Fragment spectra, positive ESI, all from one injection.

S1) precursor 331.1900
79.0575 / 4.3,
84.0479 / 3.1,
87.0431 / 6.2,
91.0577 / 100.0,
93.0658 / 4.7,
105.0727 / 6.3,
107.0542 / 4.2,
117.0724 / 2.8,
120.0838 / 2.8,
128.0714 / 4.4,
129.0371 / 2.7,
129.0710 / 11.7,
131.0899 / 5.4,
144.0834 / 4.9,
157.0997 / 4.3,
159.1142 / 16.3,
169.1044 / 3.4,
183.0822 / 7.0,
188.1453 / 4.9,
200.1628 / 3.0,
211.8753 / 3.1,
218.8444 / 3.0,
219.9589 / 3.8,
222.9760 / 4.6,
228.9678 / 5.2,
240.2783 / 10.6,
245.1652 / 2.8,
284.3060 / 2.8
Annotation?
Best ion formula, uncertain: C18H28NaO4+. The call may need more than this one scan. Some main peaks are unassigned, so the spectrum may be mixed. It comes off at 2.1 min.

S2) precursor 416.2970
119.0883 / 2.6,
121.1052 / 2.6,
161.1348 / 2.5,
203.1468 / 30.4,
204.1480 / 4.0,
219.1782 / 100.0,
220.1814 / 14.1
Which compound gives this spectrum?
Best ion formula, uncertain: C29H38NO+. Some main peaks are unassigned, so the spectrum may be mixed. It comes off at 2.2 min.

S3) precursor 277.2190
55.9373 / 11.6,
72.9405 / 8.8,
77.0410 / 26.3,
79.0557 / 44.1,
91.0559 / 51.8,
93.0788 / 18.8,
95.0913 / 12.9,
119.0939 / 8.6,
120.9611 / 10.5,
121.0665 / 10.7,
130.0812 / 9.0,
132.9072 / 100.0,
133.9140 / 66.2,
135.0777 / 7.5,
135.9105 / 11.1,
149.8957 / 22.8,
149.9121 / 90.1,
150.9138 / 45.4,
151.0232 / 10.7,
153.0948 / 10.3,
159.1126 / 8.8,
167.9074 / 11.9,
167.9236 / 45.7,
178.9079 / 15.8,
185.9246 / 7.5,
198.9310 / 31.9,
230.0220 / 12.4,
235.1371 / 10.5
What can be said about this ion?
Ion formula C18H29O2+; adduct and structure open. This scan alone may not settle the call. Some main peaks are unassigned, so the spectrum may be mixed. It comes off at 1.8 min.

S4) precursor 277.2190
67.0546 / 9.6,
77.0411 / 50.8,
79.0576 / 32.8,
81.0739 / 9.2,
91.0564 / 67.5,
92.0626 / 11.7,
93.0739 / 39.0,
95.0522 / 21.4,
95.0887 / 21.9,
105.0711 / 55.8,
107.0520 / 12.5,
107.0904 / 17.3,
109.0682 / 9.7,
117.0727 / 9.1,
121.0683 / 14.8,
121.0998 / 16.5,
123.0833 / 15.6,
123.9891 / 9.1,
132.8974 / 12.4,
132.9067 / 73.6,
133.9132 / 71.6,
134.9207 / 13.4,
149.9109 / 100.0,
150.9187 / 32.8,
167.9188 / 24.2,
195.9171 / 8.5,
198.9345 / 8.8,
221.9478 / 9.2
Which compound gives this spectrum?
Best ion formula, uncertain: C18H29O2+. Some main peaks are unassigned, so the spectrum may be mixed. It comes off at 1.8 min.

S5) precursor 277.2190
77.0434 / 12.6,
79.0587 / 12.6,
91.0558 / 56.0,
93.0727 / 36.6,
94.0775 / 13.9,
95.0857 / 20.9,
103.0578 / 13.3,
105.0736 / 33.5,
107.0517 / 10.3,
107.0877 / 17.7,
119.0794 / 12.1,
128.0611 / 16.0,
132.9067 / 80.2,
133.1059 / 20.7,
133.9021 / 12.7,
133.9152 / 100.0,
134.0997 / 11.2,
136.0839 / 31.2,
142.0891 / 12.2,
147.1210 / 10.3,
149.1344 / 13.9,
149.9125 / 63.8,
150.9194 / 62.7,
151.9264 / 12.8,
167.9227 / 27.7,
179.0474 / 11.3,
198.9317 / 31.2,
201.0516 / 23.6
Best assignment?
Best ion formula, uncertain: C18H29O2+. This scan alone may not settle the call. Some main peaks are unassigned, so the spectrum may be mixed. It comes off at 1.8 min.

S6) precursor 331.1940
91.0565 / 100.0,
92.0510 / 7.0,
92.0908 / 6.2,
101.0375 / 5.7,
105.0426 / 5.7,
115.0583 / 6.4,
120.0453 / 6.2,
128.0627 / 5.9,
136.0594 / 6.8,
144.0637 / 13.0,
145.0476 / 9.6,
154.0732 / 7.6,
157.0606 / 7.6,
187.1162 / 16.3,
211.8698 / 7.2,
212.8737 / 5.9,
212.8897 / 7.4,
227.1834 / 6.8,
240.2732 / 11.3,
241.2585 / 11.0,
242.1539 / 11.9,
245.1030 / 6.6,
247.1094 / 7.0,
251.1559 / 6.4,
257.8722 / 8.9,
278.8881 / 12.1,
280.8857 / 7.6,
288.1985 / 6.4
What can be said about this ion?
Best ion formula, uncertain: C21H23N4+. This scan alone may not settle the call. Some main peaks are unassigned, so the spectrum may be mixed. It comes off at 2.1 min.

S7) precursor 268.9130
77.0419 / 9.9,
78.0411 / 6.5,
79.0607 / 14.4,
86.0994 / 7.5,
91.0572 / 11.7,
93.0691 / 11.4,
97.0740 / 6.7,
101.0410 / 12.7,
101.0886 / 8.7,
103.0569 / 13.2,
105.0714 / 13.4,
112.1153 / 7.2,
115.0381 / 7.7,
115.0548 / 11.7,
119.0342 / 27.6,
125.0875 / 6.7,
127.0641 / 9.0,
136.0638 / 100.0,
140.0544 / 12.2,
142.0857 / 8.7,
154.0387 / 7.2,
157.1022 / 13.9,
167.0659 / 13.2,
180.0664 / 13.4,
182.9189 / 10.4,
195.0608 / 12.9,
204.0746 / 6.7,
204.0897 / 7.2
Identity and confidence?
Not annotated. It comes off at 1.9 min.

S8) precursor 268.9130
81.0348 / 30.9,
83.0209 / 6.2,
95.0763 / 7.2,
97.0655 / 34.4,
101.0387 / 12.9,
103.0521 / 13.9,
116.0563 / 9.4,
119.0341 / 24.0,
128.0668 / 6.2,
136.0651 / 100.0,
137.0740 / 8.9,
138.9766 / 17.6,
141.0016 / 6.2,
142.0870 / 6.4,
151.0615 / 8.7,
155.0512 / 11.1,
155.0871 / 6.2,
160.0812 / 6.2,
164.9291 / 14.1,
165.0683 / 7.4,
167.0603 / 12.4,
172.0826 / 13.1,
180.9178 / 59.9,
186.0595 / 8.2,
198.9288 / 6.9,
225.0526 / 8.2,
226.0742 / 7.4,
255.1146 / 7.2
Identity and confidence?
No annotation. It comes off at 2.0 min.

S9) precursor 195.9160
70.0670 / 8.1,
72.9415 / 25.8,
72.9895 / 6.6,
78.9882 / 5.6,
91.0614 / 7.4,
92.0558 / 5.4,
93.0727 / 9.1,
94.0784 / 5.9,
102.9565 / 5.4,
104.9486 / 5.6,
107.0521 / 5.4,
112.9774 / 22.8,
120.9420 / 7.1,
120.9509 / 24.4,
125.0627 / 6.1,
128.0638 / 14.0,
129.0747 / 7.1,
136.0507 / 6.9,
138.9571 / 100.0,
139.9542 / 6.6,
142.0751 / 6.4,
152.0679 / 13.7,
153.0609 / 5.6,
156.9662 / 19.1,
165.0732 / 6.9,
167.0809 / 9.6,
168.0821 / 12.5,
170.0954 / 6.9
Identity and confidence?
Likely inorganic or metal-containing ion. This scan alone may not settle the call. Estimated probability 0.78. It comes off at 2.1 min.

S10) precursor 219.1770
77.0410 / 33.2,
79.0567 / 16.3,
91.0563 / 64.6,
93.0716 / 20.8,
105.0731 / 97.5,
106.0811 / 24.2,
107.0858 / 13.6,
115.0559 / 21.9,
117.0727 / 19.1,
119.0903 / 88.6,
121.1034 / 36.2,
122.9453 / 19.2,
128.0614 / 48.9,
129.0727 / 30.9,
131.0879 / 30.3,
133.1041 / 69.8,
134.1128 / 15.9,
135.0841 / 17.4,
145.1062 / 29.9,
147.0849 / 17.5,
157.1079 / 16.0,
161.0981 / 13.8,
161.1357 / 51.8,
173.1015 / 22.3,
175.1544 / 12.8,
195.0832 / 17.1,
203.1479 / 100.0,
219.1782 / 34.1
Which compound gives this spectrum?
Best ion formula, uncertain: C15H23O+. This scan alone may not settle the call. Some main peaks are unassigned, so the spectrum may be mixed. It comes off at 2.2 min.

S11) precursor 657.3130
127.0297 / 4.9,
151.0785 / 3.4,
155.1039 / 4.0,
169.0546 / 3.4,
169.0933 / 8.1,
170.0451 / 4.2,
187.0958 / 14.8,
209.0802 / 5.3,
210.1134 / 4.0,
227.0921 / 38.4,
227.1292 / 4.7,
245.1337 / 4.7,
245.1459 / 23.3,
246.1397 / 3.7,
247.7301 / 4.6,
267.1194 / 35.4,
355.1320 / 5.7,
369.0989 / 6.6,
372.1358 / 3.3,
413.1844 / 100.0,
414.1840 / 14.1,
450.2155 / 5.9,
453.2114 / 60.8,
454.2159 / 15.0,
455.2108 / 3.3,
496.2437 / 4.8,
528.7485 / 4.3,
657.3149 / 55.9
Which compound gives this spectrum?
Best ion formula, uncertain: C30H50NaO14+. Estimated probability 0.51. It comes off at 2.3 min.
Peaks: m/z 187.0958 C7H16NaO4+; m/z 209.0802 C9H14NaO4+; m/z 227.0921 C11H15O5+; m/z 227.1292 C12H19O4+; m/z 245.1337 C19H17+; m/z 267.1194 C21H15+; m/z 413.1844 C20H29O9+; m/z 453.2114 C21H34NaO9+; m/z 657.3149 C30H50NaO14+ precursor

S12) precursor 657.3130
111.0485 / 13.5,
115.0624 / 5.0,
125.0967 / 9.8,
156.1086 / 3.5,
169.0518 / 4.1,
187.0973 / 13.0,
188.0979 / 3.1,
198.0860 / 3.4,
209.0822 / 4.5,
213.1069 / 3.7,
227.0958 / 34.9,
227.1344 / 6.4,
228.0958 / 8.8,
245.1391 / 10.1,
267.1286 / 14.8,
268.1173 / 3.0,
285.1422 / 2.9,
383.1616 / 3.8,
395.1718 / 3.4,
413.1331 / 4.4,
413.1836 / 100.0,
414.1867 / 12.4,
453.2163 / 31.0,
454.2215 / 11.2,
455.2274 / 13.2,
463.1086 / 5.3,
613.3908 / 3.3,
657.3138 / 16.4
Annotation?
Best ion formula, uncertain: C30H50NaO14+. Estimated probability 0.51. It comes off at 2.3 min.
Peaks: m/z 125.0967 C8H13O+; m/z 187.0973 C9H15O4+; m/z 209.0822 C11H13O4+; m/z 245.1391 C12H21O5+; m/z 413.1331 C15H25O13+; m/z 413.1836 C20H29O9+; m/z 453.2163 C23H33O9+; m/z 455.2274 C21H36NaO9+; m/z 463.1086 C16H24NaO14+; m/z 657.3138 C30H50NaO14+ precursor

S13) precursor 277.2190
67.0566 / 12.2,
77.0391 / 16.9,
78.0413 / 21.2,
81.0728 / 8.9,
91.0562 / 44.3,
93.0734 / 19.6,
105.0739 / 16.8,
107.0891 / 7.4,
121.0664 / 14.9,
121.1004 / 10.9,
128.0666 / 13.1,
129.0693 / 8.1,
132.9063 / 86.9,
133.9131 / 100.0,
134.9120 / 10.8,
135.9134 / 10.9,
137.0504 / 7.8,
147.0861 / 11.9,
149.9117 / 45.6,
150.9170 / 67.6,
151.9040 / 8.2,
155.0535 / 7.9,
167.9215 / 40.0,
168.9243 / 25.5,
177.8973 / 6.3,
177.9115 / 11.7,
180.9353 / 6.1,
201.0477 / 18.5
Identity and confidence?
Best ion formula, uncertain: C18H29O2+. This scan alone may not settle the call. Some main peaks are unassigned, so the spectrum may be mixed. It comes off at 1.8 min.

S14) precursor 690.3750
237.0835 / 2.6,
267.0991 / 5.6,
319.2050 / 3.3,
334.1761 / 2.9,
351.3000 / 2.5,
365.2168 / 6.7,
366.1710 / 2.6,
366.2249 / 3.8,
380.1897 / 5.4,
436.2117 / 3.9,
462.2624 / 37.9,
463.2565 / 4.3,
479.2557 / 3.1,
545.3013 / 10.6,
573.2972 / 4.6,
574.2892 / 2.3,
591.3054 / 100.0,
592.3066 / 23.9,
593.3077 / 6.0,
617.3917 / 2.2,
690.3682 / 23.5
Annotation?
C32H53N5NaO10+; most likely C32H53N5O10 as [M+Na]+. No structure assigned. Class: Carboxylic acids and derivatives. Estimated probability 0.80. It comes off at 2.1 min.
Peaks: m/z 267.0991 C12H15N2O5+; m/z 573.2972 C29H41N4O8+; m/z 690.3682 C32H53N5NaO10+ precursor

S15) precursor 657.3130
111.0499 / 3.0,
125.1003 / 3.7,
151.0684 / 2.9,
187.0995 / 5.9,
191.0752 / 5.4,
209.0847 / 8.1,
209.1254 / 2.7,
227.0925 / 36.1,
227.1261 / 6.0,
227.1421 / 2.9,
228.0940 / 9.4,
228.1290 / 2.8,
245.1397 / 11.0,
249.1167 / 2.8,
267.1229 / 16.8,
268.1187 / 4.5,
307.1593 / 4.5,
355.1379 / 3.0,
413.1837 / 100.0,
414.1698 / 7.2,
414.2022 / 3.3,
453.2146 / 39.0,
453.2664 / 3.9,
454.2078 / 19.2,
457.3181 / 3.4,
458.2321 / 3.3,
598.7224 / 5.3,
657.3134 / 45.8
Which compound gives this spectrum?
C30H50NaO14+; most likely C30H50O14 as [M+Na]+. No structure assigned. This scan alone may not settle the call. Estimated probability 0.90. It comes off at 2.3 min.
Peaks: m/z 227.0925 C11H15O5+; m/z 227.1261 C10H20NaO4+; m/z 245.1397 C12H21O5+; m/z 267.1229 C12H20NaO5+; m/z 413.1837 C20H29O9+; m/z 657.3134 C30H50NaO14+ precursor

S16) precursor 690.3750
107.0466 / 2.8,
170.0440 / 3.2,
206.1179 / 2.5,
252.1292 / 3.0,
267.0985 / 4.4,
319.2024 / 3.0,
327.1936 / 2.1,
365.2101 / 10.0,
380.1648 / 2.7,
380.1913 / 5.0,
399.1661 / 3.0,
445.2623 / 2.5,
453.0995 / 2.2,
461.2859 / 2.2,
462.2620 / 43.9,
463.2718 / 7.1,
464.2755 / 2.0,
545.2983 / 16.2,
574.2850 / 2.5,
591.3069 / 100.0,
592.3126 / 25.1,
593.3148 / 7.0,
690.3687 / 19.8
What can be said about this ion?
C32H53N5NaO10+; most likely C32H53N5O10 as [M+Na]+. No structure assigned. Estimated probability 0.82. It comes off at 2.0 min.
Peaks: m/z 267.0985 C12H15N2O5+; m/z 690.3687 C32H53N5NaO10+ precursor

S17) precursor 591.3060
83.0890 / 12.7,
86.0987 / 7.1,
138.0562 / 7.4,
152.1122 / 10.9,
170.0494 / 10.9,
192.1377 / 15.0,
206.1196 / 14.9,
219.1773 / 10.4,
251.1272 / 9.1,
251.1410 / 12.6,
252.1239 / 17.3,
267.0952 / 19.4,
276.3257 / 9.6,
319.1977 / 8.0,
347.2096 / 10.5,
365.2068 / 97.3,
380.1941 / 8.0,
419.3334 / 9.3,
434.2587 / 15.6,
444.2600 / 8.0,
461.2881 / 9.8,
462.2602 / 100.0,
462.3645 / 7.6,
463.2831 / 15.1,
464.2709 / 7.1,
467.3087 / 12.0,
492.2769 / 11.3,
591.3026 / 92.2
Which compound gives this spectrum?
Losses from the precursor: C5H7NO3 to 462.2602. By mass alone: 138.0562 C7H8NO2+. It comes off at 1.8 min.

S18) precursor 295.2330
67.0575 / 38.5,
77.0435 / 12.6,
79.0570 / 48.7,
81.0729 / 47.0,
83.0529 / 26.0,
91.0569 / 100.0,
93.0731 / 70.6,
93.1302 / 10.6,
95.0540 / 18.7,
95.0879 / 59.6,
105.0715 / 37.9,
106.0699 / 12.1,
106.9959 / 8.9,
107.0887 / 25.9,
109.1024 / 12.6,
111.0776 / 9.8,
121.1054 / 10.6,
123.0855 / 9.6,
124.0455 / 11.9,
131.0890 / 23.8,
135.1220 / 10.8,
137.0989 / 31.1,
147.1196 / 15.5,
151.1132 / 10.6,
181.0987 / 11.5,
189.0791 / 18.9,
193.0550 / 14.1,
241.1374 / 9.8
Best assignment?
No confident match or formula. It comes off at 1.8 min.

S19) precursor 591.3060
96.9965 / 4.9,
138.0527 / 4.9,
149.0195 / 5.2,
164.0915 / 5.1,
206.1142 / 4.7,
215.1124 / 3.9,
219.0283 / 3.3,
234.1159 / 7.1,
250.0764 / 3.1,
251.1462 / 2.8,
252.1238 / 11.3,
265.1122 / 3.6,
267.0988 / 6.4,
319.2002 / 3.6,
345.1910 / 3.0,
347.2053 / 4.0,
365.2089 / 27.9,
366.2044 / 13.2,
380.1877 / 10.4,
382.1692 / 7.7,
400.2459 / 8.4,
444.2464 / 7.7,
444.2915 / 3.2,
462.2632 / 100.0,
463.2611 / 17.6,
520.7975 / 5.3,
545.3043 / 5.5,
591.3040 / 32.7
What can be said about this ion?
Losses from the precursor: C5H7NO3 to 462.2632. It comes off at 1.8 min.

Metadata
MS platform: Xevo G2 Q-Tof
Preparation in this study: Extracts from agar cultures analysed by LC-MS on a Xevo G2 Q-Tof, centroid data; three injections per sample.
Run type: medium control
Medium: PDA
Data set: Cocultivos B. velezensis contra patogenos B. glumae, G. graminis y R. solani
